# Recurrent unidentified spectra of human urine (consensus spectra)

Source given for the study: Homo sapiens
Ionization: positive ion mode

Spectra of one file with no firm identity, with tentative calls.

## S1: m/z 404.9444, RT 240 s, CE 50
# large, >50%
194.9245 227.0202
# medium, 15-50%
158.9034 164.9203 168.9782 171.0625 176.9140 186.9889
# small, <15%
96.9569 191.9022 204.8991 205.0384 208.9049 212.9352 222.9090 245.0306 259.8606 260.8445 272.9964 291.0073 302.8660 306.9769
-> Likely inorganic or metal-containing ion. This scan alone may not settle the call.

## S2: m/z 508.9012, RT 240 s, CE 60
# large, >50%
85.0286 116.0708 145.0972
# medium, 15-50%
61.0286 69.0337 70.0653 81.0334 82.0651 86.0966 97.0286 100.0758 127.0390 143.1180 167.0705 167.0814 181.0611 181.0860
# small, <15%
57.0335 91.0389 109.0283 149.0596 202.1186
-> Fragments with one fitting formula: 167.0814 C8H11N2O2+, 167.0705 C9H11O3+, 145.0972 C6H13N2O2+, 143.1180 C7H15N2O+, 127.0390 C6H7O3+, 116.0708 C5H10NO2+, 109.0283 C6H5O2+, 100.0758 C5H10NO+, 97.0286 C5H5O2+, 91.0389 C3H7O3+, 86.0966 C5H12N+, 85.0286 C4H5O2+, 82.0651 C5H8N+, 81.0334 C5H5O+, 70.0653 C4H8N+, 69.0337 C4H5O+, 61.0286 C2H5O2+, 57.0335 C3H5O+.

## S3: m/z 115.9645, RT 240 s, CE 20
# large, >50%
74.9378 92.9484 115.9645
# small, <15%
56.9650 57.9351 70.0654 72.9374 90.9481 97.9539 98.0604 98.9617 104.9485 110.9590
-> Likely inorganic or metal-containing ion.

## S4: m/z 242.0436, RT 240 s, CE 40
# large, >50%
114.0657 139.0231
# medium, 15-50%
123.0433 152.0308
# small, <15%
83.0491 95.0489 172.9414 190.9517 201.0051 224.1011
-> Fragments with one fitting formula: 95.0489 C6H7O+, 83.0491 C5H7O+.

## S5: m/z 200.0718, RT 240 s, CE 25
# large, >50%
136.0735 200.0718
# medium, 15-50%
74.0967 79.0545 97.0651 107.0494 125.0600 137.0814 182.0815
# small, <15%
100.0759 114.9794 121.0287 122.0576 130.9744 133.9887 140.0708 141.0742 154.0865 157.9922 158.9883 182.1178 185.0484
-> Fragments with one fitting formula: 137.0814 C5H13O4+, 107.0494 C7H7O+, 79.0545 C6H7+.

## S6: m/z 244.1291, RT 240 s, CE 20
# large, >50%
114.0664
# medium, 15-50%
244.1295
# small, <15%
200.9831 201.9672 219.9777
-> Best ion formula, uncertain: C10H18N3O4+. This scan alone may not settle the call.
Peak formulas, by exact mass: m/z 114.0664 C4H8N3O+; m/z 244.1295 C10H18N3O4+ (precursor)

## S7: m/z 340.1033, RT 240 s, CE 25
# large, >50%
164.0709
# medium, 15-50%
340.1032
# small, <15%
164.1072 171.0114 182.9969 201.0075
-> Likely formula C15H17NO8 ([M+H]+, ion C15H18NO8+). Likely class: Organooxygen compounds. This scan alone may not settle the call.
Possible structures for C15H17NO8 [M+H]+ (probability): O=C1CCc2cc(OC3OC(C(=O)O)C(O)C(O)C3O)ccc2N1, p=26%; C=CC(=O)Nc1ccc(OC2OC(C(=O)O)C(O)C(O)C2O)cc1, p=4%; 5-Hydroxy-6-methoxyindole glucuronide, COc1cc2[nH]ccc2cc1OC1OC(C(=O)O)C(O)C(O)C1O, p=3%; not listed, p=67%
Peak formulas, by exact mass: m/z 164.0709 C9H10NO2+; m/z 164.1072 C10H14NO+; m/z 340.1032 C15H18NO8+ (precursor)

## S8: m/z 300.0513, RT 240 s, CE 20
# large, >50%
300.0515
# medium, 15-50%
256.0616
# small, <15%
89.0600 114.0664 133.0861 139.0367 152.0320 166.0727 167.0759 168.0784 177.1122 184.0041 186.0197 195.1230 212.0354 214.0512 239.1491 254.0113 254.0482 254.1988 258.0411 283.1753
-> Losses from the precursor: CO2 to 256.0616. Fragments with one fitting formula: 166.0727 C6H8N5O+, 114.0664 C4H8N3O+, 89.0600 C4H9O2+.

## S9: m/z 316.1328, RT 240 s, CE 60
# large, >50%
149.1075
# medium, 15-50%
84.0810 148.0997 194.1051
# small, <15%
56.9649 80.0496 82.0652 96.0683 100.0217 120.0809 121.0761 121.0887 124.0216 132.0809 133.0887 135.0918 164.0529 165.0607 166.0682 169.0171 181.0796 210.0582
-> Likely formula C13H21N3O4S ([M+H]+, ion C13H22N3O4S+).
Peak formulas, by exact mass: m/z 82.0652 C5H8N+; m/z 84.0810 C5H10N+; m/z 100.0217 C4H6NS+; m/z 120.0809 C8H10N+; m/z 121.0761 C7H9N2+; m/z 132.0809 C9H10N+; m/z 135.0918 C8H11N2+; m/z 148.0997 C9H12N2+•; m/z 149.1075 C9H13N2+; m/z 166.0682 C9H12NS+; m/z 181.0796 C9H13N2S+; m/z 194.1051 C10H14N2O2+•

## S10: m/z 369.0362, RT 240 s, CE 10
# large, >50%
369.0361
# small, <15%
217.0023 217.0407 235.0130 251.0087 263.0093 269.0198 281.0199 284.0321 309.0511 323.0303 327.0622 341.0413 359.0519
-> Losses from the precursor: CO to 341.0413, CH2O2 to 323.0303.

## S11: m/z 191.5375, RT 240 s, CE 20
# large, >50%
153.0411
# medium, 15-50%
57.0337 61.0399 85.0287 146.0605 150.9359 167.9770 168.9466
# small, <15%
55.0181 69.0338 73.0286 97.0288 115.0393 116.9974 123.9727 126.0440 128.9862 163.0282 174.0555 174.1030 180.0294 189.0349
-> Unassigned.

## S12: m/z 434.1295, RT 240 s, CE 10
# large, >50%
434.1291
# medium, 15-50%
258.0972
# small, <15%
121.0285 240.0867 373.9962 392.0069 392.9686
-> Best ion formula, uncertain: C17H24NO12+. This scan alone may not settle the call.
Peak formulas, by exact mass: m/z 121.0285 C7H5O2+; m/z 258.0972 C11H16NO6+; m/z 434.1291 C17H24NO12+ (precursor)

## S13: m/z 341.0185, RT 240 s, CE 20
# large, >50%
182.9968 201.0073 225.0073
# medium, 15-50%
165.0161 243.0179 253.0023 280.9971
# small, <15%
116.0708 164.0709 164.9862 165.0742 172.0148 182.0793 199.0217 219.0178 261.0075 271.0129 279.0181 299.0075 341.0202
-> Losses from the precursor: C2H4O2 to 280.9971, C6H8O6 to 164.9862.

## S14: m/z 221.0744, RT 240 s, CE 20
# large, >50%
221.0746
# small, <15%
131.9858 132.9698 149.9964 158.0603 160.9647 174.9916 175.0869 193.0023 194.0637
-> Candidate ion formulas, none certain: C11H13N2OS+ 0.79. Top candidate: [M+H]+ of C11H12N2OS. Under C11H13N2OS+: fragments: 194.0637 C10H12NOS+, 175.0869 C10H11N2O+, 158.0603 C10H8NO+. Losses from the precursor: HCN to 194.0637.

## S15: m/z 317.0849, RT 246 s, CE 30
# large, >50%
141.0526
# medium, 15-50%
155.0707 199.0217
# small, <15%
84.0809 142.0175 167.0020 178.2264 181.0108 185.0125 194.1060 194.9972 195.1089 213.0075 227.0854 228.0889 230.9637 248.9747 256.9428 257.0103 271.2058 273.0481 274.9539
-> Best ion formula, uncertain: C11H18NaO9+.
Peak formulas, by exact mass: m/z 141.0526 C5H10NaO3+; m/z 155.0707 C8H11O3+; m/z 199.0217 C6H8NaO6+

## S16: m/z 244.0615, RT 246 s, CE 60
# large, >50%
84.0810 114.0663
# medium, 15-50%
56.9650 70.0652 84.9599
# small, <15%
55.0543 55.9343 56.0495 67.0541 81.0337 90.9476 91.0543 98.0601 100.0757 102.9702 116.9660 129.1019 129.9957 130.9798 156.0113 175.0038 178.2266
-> Best ion formula, uncertain: C8H15NNaO4S+. This scan alone may not settle the call.
Possible structures for C8H15NO4S [M+Na]+ (probability): N-Acetyl-S-(2-hydroxypropyl)-cysteine, CC(=O)NC(CSCC(C)O)C(=O)O, p=17%; N-Acetyl-S- (3-hydroxypropyl)-cysteine, CC(=O)NC(CSCCCO)C(=O)O, p=5%; not listed, p=78%
Peak formulas, by exact mass: m/z 55.0543 C4H7+; m/z 56.0495 C3H6N+; m/z 67.0541 C5H7+; m/z 70.0652 C4H8N+; m/z 81.0337 C5H5O+; m/z 84.0810 C5H10N+; m/z 91.0543 C7H7+; m/z 98.0601 C5H8NO+; m/z 100.0757 C5H10NO+; m/z 129.9957 C4H4NO2S+; m/z 130.9798 C4H3O3S+; m/z 156.0113 C6H6NO2S+ (loss of C2H9NaO2); m/z 175.0038 C4H8NaO4S+ (loss of C4H7N)

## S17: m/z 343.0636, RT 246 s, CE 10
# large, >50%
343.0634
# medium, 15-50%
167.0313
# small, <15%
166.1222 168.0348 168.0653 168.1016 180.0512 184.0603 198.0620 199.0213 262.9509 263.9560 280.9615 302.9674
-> Candidate ion formulas, none certain: C10H19N2O7S2+ 0.10. Losses from the precursor: C6H8O6 to 167.0313.

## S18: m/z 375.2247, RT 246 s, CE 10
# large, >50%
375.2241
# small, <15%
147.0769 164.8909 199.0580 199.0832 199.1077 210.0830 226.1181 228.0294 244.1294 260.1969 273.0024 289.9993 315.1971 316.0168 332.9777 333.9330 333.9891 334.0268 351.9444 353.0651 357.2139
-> Ion formula C16H31N4O6+; adduct and structure open. This scan alone may not settle the call.

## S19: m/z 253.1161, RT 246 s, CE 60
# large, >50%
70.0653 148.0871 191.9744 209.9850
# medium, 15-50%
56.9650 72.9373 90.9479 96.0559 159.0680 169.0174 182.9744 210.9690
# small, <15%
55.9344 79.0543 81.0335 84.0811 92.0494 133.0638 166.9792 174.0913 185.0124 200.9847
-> Ion formula C10H18N2NaO4+; adduct and structure open. This scan alone may not settle the call. Much of the strong signal is not assigned to this ion.

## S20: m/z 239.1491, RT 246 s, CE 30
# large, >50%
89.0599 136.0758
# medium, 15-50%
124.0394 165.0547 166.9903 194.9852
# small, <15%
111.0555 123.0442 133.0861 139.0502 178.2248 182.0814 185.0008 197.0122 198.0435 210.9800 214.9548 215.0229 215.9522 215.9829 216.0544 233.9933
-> Best ion formula, uncertain: C10H23O6+. Much of the strong signal is not assigned to this ion.

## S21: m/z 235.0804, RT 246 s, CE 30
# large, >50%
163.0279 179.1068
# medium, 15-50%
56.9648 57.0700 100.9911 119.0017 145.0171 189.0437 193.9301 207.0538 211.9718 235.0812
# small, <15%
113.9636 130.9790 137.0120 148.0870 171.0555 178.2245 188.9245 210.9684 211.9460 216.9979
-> Fragments with one fitting formula: 57.0700 C4H9+.

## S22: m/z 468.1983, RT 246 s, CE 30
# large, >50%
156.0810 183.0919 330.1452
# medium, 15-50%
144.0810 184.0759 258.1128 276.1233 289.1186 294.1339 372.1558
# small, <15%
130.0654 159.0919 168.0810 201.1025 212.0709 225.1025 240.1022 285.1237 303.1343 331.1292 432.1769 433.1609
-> Probably not a sample metabolite as such: calcium adduct ion, CaC15H37N2O10Na+.
